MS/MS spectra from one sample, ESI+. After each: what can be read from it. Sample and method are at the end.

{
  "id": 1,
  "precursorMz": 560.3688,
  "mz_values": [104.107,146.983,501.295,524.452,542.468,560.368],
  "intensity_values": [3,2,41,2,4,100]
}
Losses from the precursor: C3H9N to 501.295. C27H56NNaO7P+; most likely C27H56NO7P as [M+Na]+. No structure assigned. Class: Glycerophospholipids. Retention time: 3.0 min.

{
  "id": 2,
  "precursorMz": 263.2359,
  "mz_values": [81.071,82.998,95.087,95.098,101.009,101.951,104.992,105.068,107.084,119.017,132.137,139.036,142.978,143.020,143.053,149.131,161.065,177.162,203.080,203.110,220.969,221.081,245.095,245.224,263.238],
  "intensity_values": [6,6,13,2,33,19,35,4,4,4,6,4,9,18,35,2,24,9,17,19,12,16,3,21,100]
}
Ion formula C18H31O+; adduct and structure open. This scan alone may not settle the call. Retention time: 3.0 min.

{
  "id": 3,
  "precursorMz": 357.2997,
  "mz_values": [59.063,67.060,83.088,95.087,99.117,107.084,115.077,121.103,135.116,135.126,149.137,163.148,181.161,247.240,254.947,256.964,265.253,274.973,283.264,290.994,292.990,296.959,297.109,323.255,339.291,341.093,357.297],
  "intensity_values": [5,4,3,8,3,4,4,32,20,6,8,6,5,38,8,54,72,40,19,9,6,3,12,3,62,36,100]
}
Lipid MG 18:1 (C21H40O4, [M+H]+); chains and positions are not fixed. This scan alone may not settle the call. Retention time: 3.0 min.

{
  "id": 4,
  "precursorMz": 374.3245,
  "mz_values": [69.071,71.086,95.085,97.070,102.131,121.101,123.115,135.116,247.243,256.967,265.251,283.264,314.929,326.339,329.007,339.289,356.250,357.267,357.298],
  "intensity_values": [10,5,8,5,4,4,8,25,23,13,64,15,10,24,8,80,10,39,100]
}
Losses from the precursor: NH3 to 357.298. Likely the lipid MG 18:1 (C21H40O4, [M+NH4]+). Retention time: 3.0 min.

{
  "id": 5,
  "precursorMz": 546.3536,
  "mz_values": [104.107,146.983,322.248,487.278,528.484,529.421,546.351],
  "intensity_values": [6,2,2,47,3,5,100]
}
Losses from the precursor: C3H9N to 487.278. A weak lead: LPC 18:0, C26H54NO7P, [M+Na]+. Retention time: 3.0 min.

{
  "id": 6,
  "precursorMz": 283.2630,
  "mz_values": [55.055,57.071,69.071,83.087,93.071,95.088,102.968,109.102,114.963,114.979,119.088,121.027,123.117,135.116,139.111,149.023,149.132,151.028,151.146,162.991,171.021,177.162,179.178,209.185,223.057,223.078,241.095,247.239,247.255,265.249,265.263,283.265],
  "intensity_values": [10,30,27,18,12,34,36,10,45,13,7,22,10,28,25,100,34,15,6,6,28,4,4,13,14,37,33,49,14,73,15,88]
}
Ion formula C18H35O2+; adduct and structure open. May be an in-source fragment. Retention time: 3.0 min.

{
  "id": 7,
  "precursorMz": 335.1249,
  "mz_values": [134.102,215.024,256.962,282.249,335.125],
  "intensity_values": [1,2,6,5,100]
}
Ion formula C19H20NaO4+; adduct and structure open. Another ion of the same compound would help confirm this. Retention time: 3.0 min.

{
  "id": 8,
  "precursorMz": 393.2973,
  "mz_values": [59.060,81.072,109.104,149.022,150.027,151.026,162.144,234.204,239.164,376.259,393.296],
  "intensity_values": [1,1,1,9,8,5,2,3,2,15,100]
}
Ion formula C22H42NaO4+; adduct and structure open. Another ion of the same compound would help confirm this. Retention time: 3.0 min.

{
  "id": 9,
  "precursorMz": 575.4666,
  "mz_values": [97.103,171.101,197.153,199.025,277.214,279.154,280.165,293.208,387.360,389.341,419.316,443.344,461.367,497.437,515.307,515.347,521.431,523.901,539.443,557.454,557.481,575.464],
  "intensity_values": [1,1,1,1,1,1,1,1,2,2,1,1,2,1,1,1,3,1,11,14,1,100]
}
Losses from the precursor: H2O to 557.454, 2 H2O to 539.443. Best ion formula, uncertain: C36H63O5+. Retention time: 3.1 min.

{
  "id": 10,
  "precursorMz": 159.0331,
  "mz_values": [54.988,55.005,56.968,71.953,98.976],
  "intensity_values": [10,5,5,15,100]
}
Likely inorganic or metal-containing ion. Retention time: 3.1 min.

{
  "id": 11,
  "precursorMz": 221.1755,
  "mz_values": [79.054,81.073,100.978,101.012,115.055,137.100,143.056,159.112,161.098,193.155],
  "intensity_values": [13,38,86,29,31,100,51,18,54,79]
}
No formula scored well. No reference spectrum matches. Retention time: 3.1 min.

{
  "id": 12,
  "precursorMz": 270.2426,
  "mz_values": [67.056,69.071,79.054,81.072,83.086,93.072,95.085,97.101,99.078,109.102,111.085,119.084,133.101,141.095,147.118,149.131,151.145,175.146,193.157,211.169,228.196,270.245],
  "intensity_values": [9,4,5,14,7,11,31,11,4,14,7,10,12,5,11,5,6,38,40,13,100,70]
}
Losses from the precursor: C3H6 to 228.196, C3H9N to 211.169. By mass alone: 109.102 C8H13+, 97.101 C7H13+, 95.085 C7H11+, 83.086 C6H11+. No formula scored well. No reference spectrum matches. Retention time: 3.1 min.

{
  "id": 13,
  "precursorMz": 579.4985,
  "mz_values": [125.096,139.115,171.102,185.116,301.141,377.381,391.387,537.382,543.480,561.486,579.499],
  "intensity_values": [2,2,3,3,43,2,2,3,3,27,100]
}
Losses from the precursor: H2O to 561.486. Tentative formulas, best first: C36H67O5+ (score 0.97, explains 59%). The first would be C36H66O5 as [M+H]+. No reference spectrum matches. Retention time: 3.1 min.

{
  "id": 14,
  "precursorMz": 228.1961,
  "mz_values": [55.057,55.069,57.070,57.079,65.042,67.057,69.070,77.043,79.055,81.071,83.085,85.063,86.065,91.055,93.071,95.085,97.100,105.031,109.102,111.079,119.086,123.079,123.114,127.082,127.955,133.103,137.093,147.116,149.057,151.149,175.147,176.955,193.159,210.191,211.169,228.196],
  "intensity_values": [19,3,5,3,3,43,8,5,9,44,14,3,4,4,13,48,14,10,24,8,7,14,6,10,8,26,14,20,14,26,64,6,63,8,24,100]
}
Losses from the precursor: NH3 to 211.169, H2O + NH3 to 193.159. Ion formula C13H26NO2+; adduct and structure open. Retention time: 3.1 min.

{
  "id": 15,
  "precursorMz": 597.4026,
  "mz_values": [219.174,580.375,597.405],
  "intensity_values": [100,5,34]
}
Tentative formulas, best first: C34H53N4O5+ (score 0.15, explains 65%). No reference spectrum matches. Retention time: 3.2 min.

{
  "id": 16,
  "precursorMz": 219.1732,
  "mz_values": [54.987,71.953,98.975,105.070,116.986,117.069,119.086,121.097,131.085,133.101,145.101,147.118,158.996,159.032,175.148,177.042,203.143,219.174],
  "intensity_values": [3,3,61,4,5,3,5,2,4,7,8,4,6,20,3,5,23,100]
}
Best ion formula, uncertain: C15H23O+. This scan alone may not settle the call. Retention time: 3.2 min.

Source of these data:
Species: Homo sapiens
Preparation in this study: Serum lipid extraction.
Run details: method: LC-QTOF positive mode; material: serum; clinical group: secondary progressive multiple sclerosis
Project: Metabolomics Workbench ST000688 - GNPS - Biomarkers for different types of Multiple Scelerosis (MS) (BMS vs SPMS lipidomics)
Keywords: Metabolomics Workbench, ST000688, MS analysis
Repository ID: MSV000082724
